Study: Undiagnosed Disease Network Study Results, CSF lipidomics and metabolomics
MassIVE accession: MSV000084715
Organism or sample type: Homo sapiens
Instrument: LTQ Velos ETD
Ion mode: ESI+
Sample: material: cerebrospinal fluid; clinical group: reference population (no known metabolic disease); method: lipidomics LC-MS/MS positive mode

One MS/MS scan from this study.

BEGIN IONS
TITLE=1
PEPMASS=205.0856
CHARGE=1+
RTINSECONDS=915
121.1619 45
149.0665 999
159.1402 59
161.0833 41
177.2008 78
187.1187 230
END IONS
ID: Tentative composition C12H13O3+. This scan alone may not settle the call. Much of the strong signal is not assigned to this ion.
